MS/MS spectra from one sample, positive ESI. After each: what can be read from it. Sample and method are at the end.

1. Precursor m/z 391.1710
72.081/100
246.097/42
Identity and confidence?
C16H27N2O9+; most likely C16H26N2O9 as [M+H]+. No structure assigned. Likely class: Carboxylic acids and derivatives. A better scan would help confirm this.
Peak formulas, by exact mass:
- m/z 72.081 C4H10N+
- m/z 246.097 C10H16NO6+

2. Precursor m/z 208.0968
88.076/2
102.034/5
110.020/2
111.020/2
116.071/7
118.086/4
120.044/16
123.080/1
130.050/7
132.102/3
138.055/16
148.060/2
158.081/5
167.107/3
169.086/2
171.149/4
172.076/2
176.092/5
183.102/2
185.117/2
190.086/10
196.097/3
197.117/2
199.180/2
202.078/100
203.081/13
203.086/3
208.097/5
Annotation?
The ion is C11H14NO3+. A better scan would help confirm this. Some main peaks are unassigned, so the spectrum may be mixed.

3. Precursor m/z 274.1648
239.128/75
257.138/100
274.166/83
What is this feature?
The ion is C13H24NO5+. A better scan would help confirm this.
Peak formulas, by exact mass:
- m/z 239.128 C13H19O4+ loss of H2O + NH3
- m/z 257.138 C13H21O5+ loss of NH3
- m/z 274.166 precursor

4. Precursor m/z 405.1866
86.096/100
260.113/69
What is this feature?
C17H29N2O9+; most likely C17H28N2O9 as [M+H]+. No structure assigned. Likely class: Carboxylic acids and derivatives. A better scan would help confirm this.
Peak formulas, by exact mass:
- m/z 86.096 C5H12N+
- m/z 260.113 C11H18NO6+

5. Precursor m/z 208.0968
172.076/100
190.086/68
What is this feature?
C11H14NO3+; most likely C11H13NO3 as [M+H]+. No structure assigned.
Peak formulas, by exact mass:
- m/z 172.076 C11H10NO+ loss of 2 H2O
- m/z 190.086 C11H12NO2+ loss of H2O

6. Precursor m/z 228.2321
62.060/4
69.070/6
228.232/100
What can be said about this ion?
C14H30NO+; most likely C14H29NO as [M+H]+. No structure assigned.
Peak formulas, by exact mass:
- m/z 62.060 C2H8NO+
- m/z 69.070 C5H9+
- m/z 228.232 precursor
Chance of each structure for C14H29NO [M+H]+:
- 21% 2-(cyclododecylamino)ethanol, OCCNC1CCCCCCCCCCC1
- 5% 2-(dodec-1-enylamino)ethanol, CCCCCCCCCCC=CNCCO
- 74% none of these

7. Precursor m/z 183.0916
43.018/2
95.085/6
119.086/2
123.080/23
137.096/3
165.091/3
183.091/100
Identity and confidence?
Fragments with one fitting formula: 119.086 C9H11+, 95.085 C7H11+.

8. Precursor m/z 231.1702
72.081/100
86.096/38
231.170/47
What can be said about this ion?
C11H23N2O3+; most likely C11H22N2O3 as [M+H]+. No structure assigned. Likely class: Carboxylic acids and derivatives.
Peak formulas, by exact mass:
- m/z 72.081 C4H10N+
- m/z 86.096 C5H12N+
- m/z 231.170 precursor
Chance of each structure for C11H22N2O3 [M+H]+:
- 8% Valylleucine, CC(C)CC(NC(=O)C(N)C(C)C)C(=O)O
- 5% ValylIsoleucine, CCC(C)C(NC(=O)C(N)C(C)C)C(=O)O
- 87% none of these

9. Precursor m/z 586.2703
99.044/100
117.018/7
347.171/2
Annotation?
Best ion formula, uncertain: C24H44NO15+.
Peak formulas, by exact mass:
- m/z 99.044 C5H7O2+
- m/z 117.018 C4H5O4+

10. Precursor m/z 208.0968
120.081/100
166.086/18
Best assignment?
[M+H]+ of C11H13NO3: N-acetylphenylalanine, CC(=O)NC(Cc1ccccc1)C(=O)O. Likely class: Carboxylic acids and derivatives.
Peak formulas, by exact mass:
- m/z 120.081 C8H10N+ phenylalanine immonium
- m/z 166.086 C9H12NO2+ loss of C2H2O
Chance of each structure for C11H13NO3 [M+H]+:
- 91% N-acetylphenylalanine, CC(=O)NC(Cc1ccccc1)C(=O)O
- 9% none of these

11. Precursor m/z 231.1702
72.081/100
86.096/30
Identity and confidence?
C11H23N2O3+; most likely C11H22N2O3 as [M+H]+. No structure assigned. Likely class: Carboxylic acids and derivatives.
Peak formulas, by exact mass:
- m/z 72.081 C4H10N+
- m/z 86.096 C5H12N+
Chance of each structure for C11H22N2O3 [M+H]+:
- 8% Valylleucine, CC(C)CC(NC(=O)C(N)C(C)C)C(=O)O
- 5% ValylIsoleucine, CCC(C)C(NC(=O)C(N)C(C)C)C(=O)O
- 87% none of these

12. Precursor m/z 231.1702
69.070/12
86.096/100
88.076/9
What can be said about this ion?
C11H23N2O3+; most likely C11H22N2O3 as [M+H]+. No structure assigned. Likely class: Carboxylic acids and derivatives.
Peak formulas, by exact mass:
- m/z 69.070 C5H9+
- m/z 86.096 C5H12N+
- m/z 88.076 C4H10NO+

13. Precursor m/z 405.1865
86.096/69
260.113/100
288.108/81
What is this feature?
C17H29N2O9+; most likely C17H28N2O9 as [M+H]+. No structure assigned. Likely class: Carboxylic acids and derivatives. A better scan would help confirm this.
Peak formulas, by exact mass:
- m/z 86.096 C5H12N+
- m/z 260.113 C11H18NO6+
- m/z 288.108 C12H18NO7+

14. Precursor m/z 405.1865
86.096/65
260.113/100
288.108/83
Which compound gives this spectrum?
C17H29N2O9+; most likely C17H28N2O9 as [M+H]+. No structure assigned. Likely class: Carboxylic acids and derivatives. A better scan would help confirm this.
Peak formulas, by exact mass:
- m/z 86.096 C5H12N+
- m/z 260.113 C11H18NO6+
- m/z 288.108 C12H18NO7+

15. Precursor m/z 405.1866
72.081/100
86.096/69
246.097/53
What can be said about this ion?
C17H29N2O9+; most likely C17H28N2O9 as [M+H]+. No structure assigned. Likely class: Carboxylic acids and derivatives. A better scan would help confirm this.
Peak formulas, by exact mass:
- m/z 72.081 C4H10N+
- m/z 86.096 C5H12N+
- m/z 246.097 C10H16NO6+

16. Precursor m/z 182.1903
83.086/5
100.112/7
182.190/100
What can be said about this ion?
The ion is C12H24N+.
Peak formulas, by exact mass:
- m/z 83.086 C6H11+ loss of C6H13N
- m/z 100.112 C6H14N+ loss of C6H10
- m/z 182.190 precursor

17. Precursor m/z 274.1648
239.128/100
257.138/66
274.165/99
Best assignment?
The ion is C13H24NO5+. A better scan would help confirm this.
Peak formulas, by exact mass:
- m/z 239.128 C13H19O4+ loss of H2O + NH3
- m/z 257.138 C13H21O5+ loss of NH3
- m/z 274.165 precursor

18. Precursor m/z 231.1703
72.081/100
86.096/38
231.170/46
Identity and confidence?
C11H23N2O3+; most likely C11H22N2O3 as [M+H]+. No structure assigned. Likely class: Carboxylic acids and derivatives.
Peak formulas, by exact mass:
- m/z 72.081 C4H10N+
- m/z 86.096 C5H12N+
- m/z 231.170 precursor
Chance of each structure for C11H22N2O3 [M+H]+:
- 8% Valylleucine, CC(C)CC(NC(=O)C(N)C(C)C)C(=O)O
- 5% ValylIsoleucine, CCC(C)C(NC(=O)C(N)C(C)C)C(=O)O
- 87% none of these

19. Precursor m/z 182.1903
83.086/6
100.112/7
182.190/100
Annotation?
The ion is C12H24N+.
Peak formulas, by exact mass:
- m/z 83.086 C6H11+ loss of C6H13N
- m/z 100.112 C6H14N+ loss of C6H10
- m/z 182.190 precursor
